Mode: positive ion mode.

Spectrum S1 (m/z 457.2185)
86.0970:43[C5H12N+] 96.0449:18[C5H6NO+] 136.0756:6[C8H10NO+] 138.0551:4 164.1070:52[C10H14NO+] 165.0555:4[C9H9O3+] 182.0813:8[C9H12NO3+] 194.1178:12[C11H16NO2+] 196.1334:12[C11H18NO2+] 212.1284:13[C11H18NO3+] 230.1387:38[C11H20NO4+] 239.1401:5[C12H19N2O3+] 244.0967:3 260.0916:24 295.1661:10[C15H23N2O4+] 308.1126:4 321.7174:3 327.1701:4 373.1306:5 373.1759:100[C20H25N2O5+ (CH8O4 lost)] 403.1874:17[C21H27N2O6+ (3 H2O lost)] 421.1967:28[C21H29N2O7+ (2 H2O lost)] 439.2058:14
Best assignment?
C21H33N2O9+; most likely C21H32N2O9 as [M+H]+. No structure assigned. tR 1.1 min.

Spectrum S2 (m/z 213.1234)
70.0658:100[C4H8N+] 79.1137:3 86.0969:4[C5H12N+] 88.0761:7[C4H10NO+] 116.0710:30[C5H10NO2+ (C5H7NO lost)] 128.8661:4 133.8241:3 161.9479:3 213.1239:38[precursor]
Annotation?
Tentatively Pro-Pro, O=C(O)C1CCCN1C(=O)C1CCCN1 or a related isomer (C10H16N2O3, [M+H]+). Likely class: Carboxylic acids and derivatives. tR 0.8 min.
Ranked candidates for C10H16N2O3 [M+H]+: Pro-Pro, O=C(O)C1CCCN1C(=O)C1CCCN1, p=0.58; other, p=0.42

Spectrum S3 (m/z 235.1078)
53.8969:4 60.0454:18[C2H6NO+] 87.0561:12[C3H7N2O+] 105.0710:5[C8H9+] 120.0811:100[C8H10N+] 144.0815:7[C10H10N+ (C2H5NO3 lost)] 162.0919:24[C10H12NO+ (C2H3NO2 lost)] 207.1128:38[C11H15N2O2+ (CO lost)] 235.1079:34[precursor]
What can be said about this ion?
Tentatively CYCLO(-PHE-SER), O=C1NC(Cc2ccccc2)C(=O)NC1CO or a related isomer (C12H14N2O3, [M+H]+). Likely class: Carboxylic acids and derivatives. tR 1.0 min.
Ranked candidates: CYCLO(-PHE-SER), O=C1NC(Cc2ccccc2)C(=O)NC1CO as [M+H]+, p=0.62; Ser-phe, NC(CO)C(=O)NC(Cc1ccccc1)C(=O)O as [M+H-H2O]+, p=0.06; other, p=0.32

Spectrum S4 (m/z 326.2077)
58.0205:2 70.0658:74[C4H8N+] 77.1105:3 80.8974:2 86.0972:19[C5H12N+] 90.1243:3 98.0603:5[C5H8NO+] 116.0710:14[C5H10NO2+] 117.9732:3 126.0546:4[C6H8NO2+] 146.0786:2 177.1822:3 183.1495:26[C10H19N2O+] 211.1444:34[C11H19N2O2+] 213.1235:100[C10H17N2O3+] 252.0664:3 326.2090:6[precursor]
Identity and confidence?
Tentatively Ile-Pro-Pro, CCC(C)C(N)C(=O)N1CCCC1C(=O)N1CCCC1C(=O)O or a related isomer (C16H27N3O4, [M+H]+). Likely class: Polypeptides. tR 1.1 min.
Ranked candidates for C16H27N3O4 [M+H]+: Ile-Pro-Pro, CCC(C)C(N)C(=O)N1CCCC1C(=O)N1CCCC1C(=O)O, p=0.56; Leu-Pro-Pro, CC(C)CC(N)C(=O)N1CCCC1C(=O)N1CCCC1C(=O)O, p=0.13; other, p=0.31

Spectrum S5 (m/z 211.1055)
50.0789:2 61.0469:2 66.0896:2 70.0658:40[C4H8N+] 85.0402:7[C3H5N2O+] 86.0970:13[C5H12N+] 98.0218:35[C2H5NNaO2+] 98.0605:7[C5H8NO+] 113.0349:9[C4H5N2O2+ (C4H11NaO lost)] 113.1078:6[C6H13N2+ (C2H3NaO3 lost)] 141.1024:10[C7H13N2O+ (CH3NaO2 lost)] 169.0974:12[C8H13N2O2+ (H3NaO lost)] 183.0578:4 211.1057:100[precursor]
Best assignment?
Tentatively Gly-Ile, CCC(C)C(NC(=O)CN)C(=O)O or a related isomer (C8H16N2O3, [M+Na]+). Likely class: Carboxylic acids and derivatives. This ion alone may not settle the call. tR 0.6 min.

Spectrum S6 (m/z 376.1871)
70.0659:100[C4H8N+] 72.0815:9[C4H10N+] 98.0606:3 116.0710:16[C5H10NO2+] 136.0759:46[C8H10NO+] 147.9944:2 150.0915:7[C9H12NO+] 213.1235:71[C10H17N2O3+] 216.1237:3 233.1286:42[C13H17N2O2+] 249.7593:3 261.1240:26[C14H17N2O3+] 309.1820:8[C16H25N2O4+ (C3HNO lost)] 310.1843:11 358.2074:4 362.0663:3 376.1874:6[precursor]
Best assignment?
[M+H]+ of C19H25N3O5; probably Tyr-Pro-Pro, NC(Cc1ccc(O)cc1)C(=O)N1CCCC1C(=O)N1CCCC1C(=O)O or a near isomer. tR 1.1 min.
Ranked candidates for C19H25N3O5 [M+H]+: Tyr-Pro-Pro, NC(Cc1ccc(O)cc1)C(=O)N1CCCC1C(=O)N1CCCC1C(=O)O, p=0.74; other, p=0.26

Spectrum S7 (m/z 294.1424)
52.9042:1 77.9130:1 85.0294:1 86.0971:4[C5H12N+] 88.0401:2[C3H6NO2+] 96.9208:1 98.0215:1 127.0396:1 132.1023:4[C6H14NO2+] 138.0526:21[C5H9NNaO2+] 144.1018:2[C7H14NO2+] 197.0898:57[C7H14N2NaO3+ (C5H7NO lost)] 212.1266:1 215.0193:1 230.1389:10[C11H20NO4+ (CHN2Na lost)] 248.1496:2 258.1337:6 276.1443:15 294.1425:100[precursor]
What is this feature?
Tentative composition C12H21N3NaO4+. tR 0.6 min.
Ranked candidates for C12H21N3O4 [M+Na]+: Val-Gly-Pro, CC(C)C(N)C(=O)NCC(=O)N1CCCC1C(=O)O, p=0.13; Gly-Val-Pro, CC(C)C(NC(=O)CN)C(=O)N1CCCC1C(=O)O, p=0.06; other, p=0.81

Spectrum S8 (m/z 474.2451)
70.0658:32[C4H8N+] 72.0816:9[C4H10N+] 84.0816:9[C5H10N+] 98.0608:10[C5H8NO+] 116.0714:15[C5H10NO2+] 150.0915:26[C9H12NO+] 180.1020:44[C10H14NO2+] 181.1105:8 197.1293:5[C10H17N2O2+] 198.1125:53[C10H16NO3+] 213.1236:69[C10H17N2O3+] 216.1232:100[C10H18NO4+] 234.1354:9 239.1017:7 247.1441:41[C14H19N2O2+] 275.1391:17 277.1556:29[C15H21N2O3+] 295.1654:75[C15H23N2O4+] 305.1501:9 307.6682:4 312.1939:5 323.1622:16[C19H21N3O2+•] 339.1564:9[C16H23N2O6+] 390.2029:64[C20H28N3O5+ (CH8O4 lost)] 420.2129:36[C21H30N3O6+ (3 H2O lost)] 438.2232:70[C21H32N3O7+ (2 H2O lost)] 438.2802:5 456.2341:13[C21H34N3O8+ (H2O lost)]
Identity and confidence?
C21H36N3O9+; most likely C21H35N3O9 as [M+H]+. No structure assigned. tR 0.9 min.
Ranked candidates for C21H35N3O9 [M+H]+: CC(C)C(NCC(=O)C(O)C(O)C(O)CO)C(=O)N1CCCC1C(=O)N1CCCC1C(=O)O (in silico), p=0.21; other, p=0.79

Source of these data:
Study organism: Homo sapiens
MS platform: Q Exactive
Method: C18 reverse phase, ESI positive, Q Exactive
Extract: methanol-water (1:1)
Study: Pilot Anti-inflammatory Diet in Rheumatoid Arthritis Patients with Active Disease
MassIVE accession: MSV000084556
